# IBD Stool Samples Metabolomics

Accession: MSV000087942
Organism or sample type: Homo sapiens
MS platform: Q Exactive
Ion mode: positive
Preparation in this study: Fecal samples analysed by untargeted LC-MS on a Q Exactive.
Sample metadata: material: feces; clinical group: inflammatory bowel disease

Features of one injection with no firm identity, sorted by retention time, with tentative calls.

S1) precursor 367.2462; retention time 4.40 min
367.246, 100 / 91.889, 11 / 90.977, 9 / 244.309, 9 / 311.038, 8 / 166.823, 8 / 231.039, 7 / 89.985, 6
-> The ion is C19H36NaO5+. This ion alone may not settle the call.

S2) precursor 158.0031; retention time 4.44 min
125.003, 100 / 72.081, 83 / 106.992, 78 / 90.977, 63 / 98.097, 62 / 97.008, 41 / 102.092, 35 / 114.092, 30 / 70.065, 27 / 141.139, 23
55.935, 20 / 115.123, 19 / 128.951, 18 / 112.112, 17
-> No confident formula. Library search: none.

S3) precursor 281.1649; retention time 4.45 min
281.165, 100 [C18H21N2O+ (precursor)] / 225.103, 84 [C14H13N2O+] / 239.118, 39 [C15H15N2O+] / 238.110, 31 [C15H14N2O+•] / 226.106, 15 / 146.060, 14 [C9H8NO+] / 188.108, 14 [C12H14NO+] / 82.945, 13 / 91.890, 10 / 224.094, 10 [C14H12N2O+•]
147.068, 9 [C9H9NO+•] / 240.122, 8 / 57.070, 8 [C4H9+] / 189.115, 7
-> Best ion formula, uncertain: C18H21N2O+.

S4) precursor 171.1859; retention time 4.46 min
100.112, 100 [C6H14N+] / 142.147, 89 / 113.108, 21 [C6H13N2+] / 171.186, 18 [C10H23N2+ (precursor)] / 72.081, 12 [C4H10N+] / 89.071, 9 / 86.097, 8 [C5H12N+] / 143.150, 7 / 72.045, 7 / 101.116, 6
128.144, 6 [C8H18N+] / 88.953, 5 / 141.139, 3 / 111.081, 3
-> C10H23N2+; most likely C10H22N2 as [M+H]+. No structure assigned.
Chance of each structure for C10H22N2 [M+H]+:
N,N,N',N'-tetraethylethene-1,2-diamine, CCN(C=CN(CC)CC)CC 17%
not listed 83%

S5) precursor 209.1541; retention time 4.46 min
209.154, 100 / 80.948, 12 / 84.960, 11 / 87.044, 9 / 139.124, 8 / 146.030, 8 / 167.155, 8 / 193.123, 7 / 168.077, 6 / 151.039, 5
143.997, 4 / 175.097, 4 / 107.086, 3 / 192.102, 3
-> Small ions: 167.155 C10H19N2+, 139.124 C8H15N2+, 107.086 C8H11+, 87.044 C4H7O2+. No confident formula. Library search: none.

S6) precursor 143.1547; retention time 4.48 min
114.115, 100 / 100.112, 93 [C6H14N+] / 72.081, 46 [C4H10N+] / 84.960, 39 / 121.966, 38 / 143.155, 23 [C8H19N2+ (precursor)] / 98.097, 13 [C6H12N+] / 103.956, 12 / 86.097, 11 [C5H12N+] / 79.018, 9
120.024, 9 / 85.076, 9 [C4H9N2+] / 102.970, 7 / 115.119, 6
-> C8H19N2+; most likely C8H18N2 as [M+H]+. No structure assigned.

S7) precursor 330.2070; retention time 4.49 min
330.207, 100 [C20H28NO3+ (precursor)] / 86.097, 18 [C5H12N+] / 123.044, 13 [C7H7O2+] / 112.076, 10 [C6H10NO+] / 295.227, 7 / 277.217, 6 / 173.118, 6 [C9H17O3+] / 121.101, 6 [C9H13+] / 149.060, 6 [C9H9O2+] / 85.101, 5 [C6H13+]
69.070, 5 [C5H9+] / 93.070, 5 [C7H9+] / 113.096, 5 [C7H13O+] / 67.055, 4 [C5H7+]
-> C20H28NO3+; most likely C20H27NO3 as [M+H]+. No structure assigned.
Chance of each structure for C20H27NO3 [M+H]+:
O=C(C=CCCCCC=Cc1ccc(O)c(O)c1)N1CCCCC1 (in silico) 22%
not listed 78%

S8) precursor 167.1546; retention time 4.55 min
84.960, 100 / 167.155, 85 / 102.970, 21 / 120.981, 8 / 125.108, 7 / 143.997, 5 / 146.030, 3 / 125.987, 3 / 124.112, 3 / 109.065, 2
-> Best ion formula, uncertain: C10H19N2+. The call may need more than this one scan. Some main peaks are unassigned, so the spectrum may be mixed.

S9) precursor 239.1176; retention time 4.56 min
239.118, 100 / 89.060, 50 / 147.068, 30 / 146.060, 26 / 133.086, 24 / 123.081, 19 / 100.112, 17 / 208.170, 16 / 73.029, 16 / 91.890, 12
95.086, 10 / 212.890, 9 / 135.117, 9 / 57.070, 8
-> Best ion formula, uncertain: C15H15N2O+. A better scan would help confirm this.

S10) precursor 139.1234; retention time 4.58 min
139.123, 100 [C8H15N2+ (precursor)] / 74.097, 14 [C4H12N+] / 98.097, 6 [C6H12N+] / 97.076, 4 [C5H9N2+] / 116.972, 4 / 70.065, 4 [C4H8N+] / 111.092, 4 [C6H11N2+] / 56.965, 4 / 113.964, 4 / 96.081, 2 [C6H10N+]
98.060, 2 / 121.040, 2 / 72.937, 2 / 72.081, 2 [C4H10N+]
-> Best ion formula, uncertain: C8H15N2+. A better scan would help confirm this.

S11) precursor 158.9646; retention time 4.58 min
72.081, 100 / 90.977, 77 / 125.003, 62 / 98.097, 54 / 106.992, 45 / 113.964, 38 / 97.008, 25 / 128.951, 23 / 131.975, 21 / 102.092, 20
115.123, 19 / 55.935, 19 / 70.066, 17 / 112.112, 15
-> No confident formula. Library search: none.

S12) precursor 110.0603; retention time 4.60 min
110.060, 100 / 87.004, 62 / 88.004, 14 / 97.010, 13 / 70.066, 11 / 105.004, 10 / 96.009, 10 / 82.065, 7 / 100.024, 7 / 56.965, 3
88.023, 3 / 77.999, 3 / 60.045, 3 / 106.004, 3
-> Best ion formula, uncertain: C6H8NO+. The call may need more than this one scan.

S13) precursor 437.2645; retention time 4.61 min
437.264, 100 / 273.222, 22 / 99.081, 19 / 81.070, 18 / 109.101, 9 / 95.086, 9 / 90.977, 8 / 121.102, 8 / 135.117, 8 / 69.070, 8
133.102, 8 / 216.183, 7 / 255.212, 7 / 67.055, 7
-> Small ions: 135.117 C10H15+, 133.102 C10H13+, 121.102 C9H13+, 109.101 C8H13+, 99.081 C6H11O+, 95.086 C7H11+, 81.070 C6H9+, 69.070 C5H9+, 67.055 C5H7+. Candidate ion formulas, none certain: C23H37N2O6+ 0.14. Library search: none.

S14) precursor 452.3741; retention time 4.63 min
417.337, 100 [C27H45O3+] / 399.326, 79 [C27H43O2+] / 381.316, 47 [C27H41O+] / 109.101, 35 [C8H13+] / 413.267, 32 / 418.341, 32 / 95.086, 28 [C7H11+] / 400.329, 25 / 81.070, 19 [C6H9+] / 135.117, 17 [C10H15+]
253.195, 16 / 69.070, 16 [C5H9+] / 382.319, 16 / 159.117, 16 [C12H15+]
-> C27H50NO4+; most likely C27H46O4 as [M+NH4]+. No structure assigned. Class: Steroids and steroid derivatives.
Chance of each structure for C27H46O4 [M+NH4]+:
3alpha,7alpha,12alpha-trihydroxy-5beta-cholestan-26-al, CC(C=O)CCCC(C)C1CCC2C3C(O)CC4CC(O)CCC4(C)C3CC(O)C12C 12%
5-Cholestene-3beta,7alpha,12alpha,25-tetrol, CC(CCCC(C)(C)O)C1CCC2C3C(O)C=C4CC(O)CCC4(C)C3CC(O)C12C 4%
CC(CCC(O)C(C)(C)O)C1CCC2C3C(O)CC4CC(=O)CCC4(C)C3CCC12C 3%
not listed 81%

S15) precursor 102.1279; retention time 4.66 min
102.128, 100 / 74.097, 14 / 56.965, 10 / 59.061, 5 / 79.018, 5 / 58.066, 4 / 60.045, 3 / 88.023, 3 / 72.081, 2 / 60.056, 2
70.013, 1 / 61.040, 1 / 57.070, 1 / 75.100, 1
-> C6H16N+; most likely C6H15N as [M+H]+. No structure assigned.

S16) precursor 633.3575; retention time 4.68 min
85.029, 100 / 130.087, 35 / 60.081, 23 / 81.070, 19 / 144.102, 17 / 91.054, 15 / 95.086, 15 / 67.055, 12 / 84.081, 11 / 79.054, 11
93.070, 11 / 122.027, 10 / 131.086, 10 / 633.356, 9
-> Small ions: 144.102 C7H14NO2+, 131.086 C10H11+, 130.087 C6H12NO2+, 95.086 C7H11+, 93.070 C7H9+, 91.054 C7H7+, 85.029 C4H5O2+, 84.081 C5H10N+, 81.070 C6H9+, 79.054 C6H7+, 67.055 C5H7+, 60.081 C3H10N+. Candidate ion formulas, none certain: C34H53N2O7S+ 0.44. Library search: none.

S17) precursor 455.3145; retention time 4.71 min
455.313, 100 [C27H44NaO4+ (precursor)] / 413.266, 34 [C24H38NaO4+] / 414.270, 16 / 162.113, 15 / 165.091, 7 [C10H13O2+] / 89.060, 7 / 133.086, 6 / 306.700, 6 / 91.889, 6 / 284.792, 5
266.980, 5 / 171.791, 5 / 153.986, 5 / 69.070, 5 [C5H9+]
-> Best ion formula, uncertain: C27H44NaO4+. This ion alone may not settle the call.

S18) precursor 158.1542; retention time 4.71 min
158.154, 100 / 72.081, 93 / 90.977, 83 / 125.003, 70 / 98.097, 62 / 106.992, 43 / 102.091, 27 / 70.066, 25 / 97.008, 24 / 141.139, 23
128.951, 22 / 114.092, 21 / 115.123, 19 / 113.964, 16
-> C9H20NO+; most likely C9H19NO as [M+H]+. No structure assigned.

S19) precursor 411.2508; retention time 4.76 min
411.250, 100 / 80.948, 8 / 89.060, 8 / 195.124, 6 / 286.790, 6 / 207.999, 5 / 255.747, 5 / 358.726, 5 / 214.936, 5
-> Best ion formula, uncertain: C24H36NaO4+. A better scan would help confirm this.

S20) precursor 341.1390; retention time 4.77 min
179.034, 100 [C9H7O4+] / 107.049, 75 [C7H7O+] / 341.139, 68 [C20H21O5+ (precursor)] / 285.076, 41 [C16H13O5+] / 90.977, 37 / 80.948, 15 / 204.957, 11 / 108.053, 11 / 123.044, 11 [C7H7O2+] / 282.279, 10
163.039, 10 [C9H7O3+] / 87.044, 10 [C4H7O2+] / 109.065, 9 [C7H9O+] / 69.070, 9 [C5H9+]
-> C20H21O5+; most likely C20H20O5 as [M+H]+. No structure assigned.
Chance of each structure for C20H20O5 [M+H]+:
CC(C)=CCc1c(O)cc(O)c2c1OCC(c1ccc(O)cc1)C2=O 18%
Dihydrowighteone, CC(C)=CCc1c(O)cc2c(c1O)C(=O)C(c1ccc(O)cc1)CO2 16%
CC(C)=CCc1c(O)cc(O)c2c1OC(c1ccc(O)cc1)C(=O)C2 9%
CC(C)=CCc1c(O)cc2c(c1O)CC(O)=C(c1ccc(O)cc1)O2 6%
not listed 51%

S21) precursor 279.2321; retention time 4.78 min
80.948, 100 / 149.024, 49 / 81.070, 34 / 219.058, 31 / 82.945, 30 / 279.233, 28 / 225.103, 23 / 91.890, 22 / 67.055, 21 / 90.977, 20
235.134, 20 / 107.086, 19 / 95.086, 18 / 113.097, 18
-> The ion is C18H31O2+.

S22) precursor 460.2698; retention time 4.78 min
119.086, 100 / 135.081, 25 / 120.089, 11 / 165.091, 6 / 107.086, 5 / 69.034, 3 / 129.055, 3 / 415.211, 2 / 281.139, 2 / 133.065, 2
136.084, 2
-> Candidate ion formulas, none certain: C26H38NO6+ 0.84. Assuming C26H38NO6+: main product ions: 165.091 C10H13O2+, 135.081 C9H11O+, 119.086 C9H11+, 107.086 C8H11+. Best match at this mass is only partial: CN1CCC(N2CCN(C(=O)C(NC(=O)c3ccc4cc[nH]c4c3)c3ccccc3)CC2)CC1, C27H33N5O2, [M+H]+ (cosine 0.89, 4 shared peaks).

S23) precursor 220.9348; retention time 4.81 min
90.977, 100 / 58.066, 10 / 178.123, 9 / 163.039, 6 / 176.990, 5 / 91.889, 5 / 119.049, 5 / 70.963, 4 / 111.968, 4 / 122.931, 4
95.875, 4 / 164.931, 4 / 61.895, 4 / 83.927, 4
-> Likely inorganic or metal-containing ion. A better scan would help confirm this.

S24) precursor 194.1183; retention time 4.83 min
135.117, 100 [C10H15+] / 194.118, 88 [C11H16NO2+ (precursor)] / 89.060, 86 / 135.044, 35 [C8H7O2+] / 167.071, 24 / 149.060, 22 [C9H9O2+] / 130.017, 21 / 149.962, 18 / 95.049, 18 [C6H7O+] / 133.086, 17
172.978, 13 / 93.070, 11 [C7H9+] / 113.964, 11 / 107.086, 11 [C8H11+]
-> Best ion formula, uncertain: C11H16NO2+. A better scan would help confirm this.
Chance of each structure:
(3-carboxyphenyl)methyl-trimethylazanium, C[N+](C)(C)Cc1cccc(C(=O)O)c1 as [M]+ 24%
(4-carboxyphenyl)methyl-trimethylazanium, C[N+](C)(C)Cc1ccc(C(=O)O)cc1 as [M]+ 13%
1,3-Benzodioxolylbutanamine, CCC(N)Cc1ccc2c(c1)OCO2 as [M+H]+ 5%
not listed 58%

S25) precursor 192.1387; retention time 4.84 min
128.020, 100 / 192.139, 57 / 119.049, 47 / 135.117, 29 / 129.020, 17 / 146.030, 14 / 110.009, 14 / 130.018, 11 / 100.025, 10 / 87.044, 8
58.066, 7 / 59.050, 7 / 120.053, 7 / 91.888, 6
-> Best ion formula, uncertain: C12H18NO+. Some main peaks are unassigned, so the spectrum may be mixed.

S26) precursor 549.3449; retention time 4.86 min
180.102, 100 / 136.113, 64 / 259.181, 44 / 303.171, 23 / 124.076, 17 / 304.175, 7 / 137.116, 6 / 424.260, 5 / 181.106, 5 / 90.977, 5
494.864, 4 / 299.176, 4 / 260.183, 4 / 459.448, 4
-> Small ions: 136.113 C9H14N+, 124.076 C7H10NO+. No confident formula. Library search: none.

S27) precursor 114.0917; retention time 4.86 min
72.081, 100 [C4H10N+] / 114.092, 81 [C6H12NO+ (precursor)] / 70.065, 42 [C4H8N+] / 71.029, 32 / 96.081, 30 [C6H10N+] / 58.066, 19 [C3H8N+] / 98.097, 10 / 55.055, 10 [C4H7+] / 80.035, 8 / 68.050, 6 [C4H6N+]
86.084, 5 / 79.054, 5 [C6H7+] / 85.076, 5 / 72.028, 5
-> C6H12NO+; most likely C6H11NO as [M+H]+. No structure assigned.
Chance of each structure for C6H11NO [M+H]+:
3-iminohexan-2-one, CCCC(=N)C(C)=O 8%
2-Acetylpyrrolidine, CC(=O)C1CCCN1 5%
5-iminohexan-2-one, CC(=N)CCC(C)=O 3%
not listed 84%

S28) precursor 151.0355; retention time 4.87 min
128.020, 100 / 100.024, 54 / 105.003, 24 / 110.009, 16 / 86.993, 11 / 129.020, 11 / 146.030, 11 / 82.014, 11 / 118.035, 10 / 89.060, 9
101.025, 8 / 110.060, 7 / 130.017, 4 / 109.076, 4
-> Reads as magnesium adduct ion (MgC5H7N2O2+).

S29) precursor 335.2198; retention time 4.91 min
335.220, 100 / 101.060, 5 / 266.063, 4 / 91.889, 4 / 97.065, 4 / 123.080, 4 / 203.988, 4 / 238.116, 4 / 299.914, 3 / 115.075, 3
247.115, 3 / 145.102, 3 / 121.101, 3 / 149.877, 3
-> Best ion formula, uncertain: C18H32NaO4+. A better scan would help confirm this.
